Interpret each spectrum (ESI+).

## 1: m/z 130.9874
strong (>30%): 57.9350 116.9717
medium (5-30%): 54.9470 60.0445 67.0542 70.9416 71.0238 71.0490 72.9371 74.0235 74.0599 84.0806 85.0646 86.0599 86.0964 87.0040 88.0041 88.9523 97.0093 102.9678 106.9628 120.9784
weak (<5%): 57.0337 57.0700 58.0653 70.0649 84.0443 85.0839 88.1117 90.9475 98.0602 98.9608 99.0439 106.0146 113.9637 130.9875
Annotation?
Likely nickel adduct ion: NiC3H7NO+. (p = 0.82). Retention time: 100 s.

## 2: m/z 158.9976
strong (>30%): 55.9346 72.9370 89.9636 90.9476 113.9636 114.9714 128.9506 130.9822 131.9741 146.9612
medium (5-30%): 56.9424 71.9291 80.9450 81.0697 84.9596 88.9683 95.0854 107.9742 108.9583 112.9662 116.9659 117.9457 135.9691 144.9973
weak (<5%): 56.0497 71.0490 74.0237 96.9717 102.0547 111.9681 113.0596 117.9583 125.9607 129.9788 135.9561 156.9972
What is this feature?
Likely inorganic or metal-containing ion. (p = 0.80). Retention time: 100 s.

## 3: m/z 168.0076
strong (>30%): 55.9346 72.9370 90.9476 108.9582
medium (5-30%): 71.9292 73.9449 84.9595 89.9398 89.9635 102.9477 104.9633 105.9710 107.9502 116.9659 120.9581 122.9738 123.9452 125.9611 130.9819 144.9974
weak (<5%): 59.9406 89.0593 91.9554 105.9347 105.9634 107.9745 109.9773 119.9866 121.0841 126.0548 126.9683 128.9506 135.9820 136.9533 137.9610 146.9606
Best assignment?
Likely inorganic or metal-containing ion. (p = 0.80). Retention time: 100 s.

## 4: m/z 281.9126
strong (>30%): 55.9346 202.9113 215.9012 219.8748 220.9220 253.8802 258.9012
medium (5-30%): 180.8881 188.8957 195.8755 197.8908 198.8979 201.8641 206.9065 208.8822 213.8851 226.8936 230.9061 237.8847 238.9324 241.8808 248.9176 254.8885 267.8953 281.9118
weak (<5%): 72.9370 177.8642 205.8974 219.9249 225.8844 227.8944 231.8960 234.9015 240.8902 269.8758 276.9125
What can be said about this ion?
Likely inorganic or metal-containing ion. (p = 0.80). Retention time: 101 s.

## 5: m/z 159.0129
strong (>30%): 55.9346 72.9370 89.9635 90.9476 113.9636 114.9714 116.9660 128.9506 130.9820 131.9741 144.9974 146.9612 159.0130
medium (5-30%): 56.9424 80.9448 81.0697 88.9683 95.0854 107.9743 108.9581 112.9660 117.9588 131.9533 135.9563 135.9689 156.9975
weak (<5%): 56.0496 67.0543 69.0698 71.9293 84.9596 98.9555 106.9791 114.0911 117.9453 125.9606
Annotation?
Likely inorganic or metal-containing ion. (p = 0.80). Retention time: 102 s.

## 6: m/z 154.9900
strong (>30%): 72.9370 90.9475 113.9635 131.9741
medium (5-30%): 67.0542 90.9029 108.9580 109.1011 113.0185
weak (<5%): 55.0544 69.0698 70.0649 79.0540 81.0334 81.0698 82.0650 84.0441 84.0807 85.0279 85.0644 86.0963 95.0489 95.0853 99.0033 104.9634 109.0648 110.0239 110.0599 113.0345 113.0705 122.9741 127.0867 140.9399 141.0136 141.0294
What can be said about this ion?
Likely inorganic or metal-containing ion. (p = 0.80). Retention time: 102 s.

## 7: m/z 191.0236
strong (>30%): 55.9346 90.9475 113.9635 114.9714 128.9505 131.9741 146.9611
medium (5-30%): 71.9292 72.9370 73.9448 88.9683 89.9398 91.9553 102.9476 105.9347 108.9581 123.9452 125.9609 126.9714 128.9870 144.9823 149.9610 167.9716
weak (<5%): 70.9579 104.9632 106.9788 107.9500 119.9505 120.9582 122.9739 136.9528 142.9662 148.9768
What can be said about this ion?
Likely inorganic or metal-containing ion. (p = 0.80). Retention time: 103 s.

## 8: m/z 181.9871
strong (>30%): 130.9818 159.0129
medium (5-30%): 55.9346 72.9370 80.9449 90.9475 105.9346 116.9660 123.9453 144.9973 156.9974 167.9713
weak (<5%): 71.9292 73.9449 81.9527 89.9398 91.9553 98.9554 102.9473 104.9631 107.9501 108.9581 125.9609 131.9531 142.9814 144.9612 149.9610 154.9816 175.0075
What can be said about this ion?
Likely inorganic or metal-containing ion. (p = 0.80). Retention time: 103 s.

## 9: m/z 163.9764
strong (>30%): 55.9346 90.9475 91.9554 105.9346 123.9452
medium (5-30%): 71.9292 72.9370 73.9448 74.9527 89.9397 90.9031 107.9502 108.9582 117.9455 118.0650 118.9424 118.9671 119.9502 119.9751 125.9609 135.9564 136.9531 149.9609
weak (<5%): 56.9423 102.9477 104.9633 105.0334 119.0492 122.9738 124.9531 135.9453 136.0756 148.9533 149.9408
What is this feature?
Likely inorganic or metal-containing ion. (p = 0.80). Retention time: 104 s.

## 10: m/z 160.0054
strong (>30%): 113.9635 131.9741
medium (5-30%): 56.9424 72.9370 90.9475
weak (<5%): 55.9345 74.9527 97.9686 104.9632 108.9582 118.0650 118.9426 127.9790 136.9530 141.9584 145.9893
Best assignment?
Likely inorganic or metal-containing ion. (p = 0.80). Retention time: 105 s.

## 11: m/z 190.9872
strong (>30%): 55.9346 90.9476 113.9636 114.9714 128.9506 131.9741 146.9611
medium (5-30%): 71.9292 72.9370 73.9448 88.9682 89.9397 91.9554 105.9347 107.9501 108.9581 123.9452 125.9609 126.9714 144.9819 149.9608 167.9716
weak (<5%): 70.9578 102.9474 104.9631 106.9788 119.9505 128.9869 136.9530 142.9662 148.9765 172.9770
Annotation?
Likely inorganic or metal-containing ion. (p = 0.80). Retention time: 105 s.

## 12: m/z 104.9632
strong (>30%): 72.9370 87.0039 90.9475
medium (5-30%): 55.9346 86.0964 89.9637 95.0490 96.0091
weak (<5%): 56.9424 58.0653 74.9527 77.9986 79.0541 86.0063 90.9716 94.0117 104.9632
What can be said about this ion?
Likely iron adduct ion: FeCH5O2+. (p = 0.97). Retention time: 105 s.

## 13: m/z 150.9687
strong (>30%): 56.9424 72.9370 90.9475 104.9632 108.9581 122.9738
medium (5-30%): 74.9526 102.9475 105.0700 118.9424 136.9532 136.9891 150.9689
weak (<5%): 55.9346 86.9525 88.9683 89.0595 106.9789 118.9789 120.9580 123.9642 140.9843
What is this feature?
Likely inorganic or metal-containing ion. (p = 0.80). Retention time: 107 s.

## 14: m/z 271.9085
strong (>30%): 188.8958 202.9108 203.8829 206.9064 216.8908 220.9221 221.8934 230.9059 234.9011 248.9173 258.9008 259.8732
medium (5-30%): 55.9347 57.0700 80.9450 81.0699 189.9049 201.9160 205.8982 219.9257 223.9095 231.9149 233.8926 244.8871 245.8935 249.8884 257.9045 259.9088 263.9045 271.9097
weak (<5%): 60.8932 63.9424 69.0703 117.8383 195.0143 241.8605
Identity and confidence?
Likely inorganic or metal-containing ion. (p = 0.80). Retention time: 110 s.

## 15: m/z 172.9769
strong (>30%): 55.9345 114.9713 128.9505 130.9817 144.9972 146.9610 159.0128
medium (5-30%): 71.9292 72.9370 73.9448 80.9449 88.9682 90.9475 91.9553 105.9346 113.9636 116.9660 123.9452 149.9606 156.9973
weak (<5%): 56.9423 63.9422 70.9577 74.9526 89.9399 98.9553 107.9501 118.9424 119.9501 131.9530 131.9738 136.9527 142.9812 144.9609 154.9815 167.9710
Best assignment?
Likely inorganic or metal-containing ion. (p = 0.80). Retention time: 111 s.

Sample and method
Mass spectrometer: Q Exactive
Study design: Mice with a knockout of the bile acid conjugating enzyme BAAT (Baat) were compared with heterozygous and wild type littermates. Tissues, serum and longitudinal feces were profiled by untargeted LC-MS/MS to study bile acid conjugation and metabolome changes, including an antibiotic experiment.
Run type: blank
Title: BAAT knockout mouse metabolome
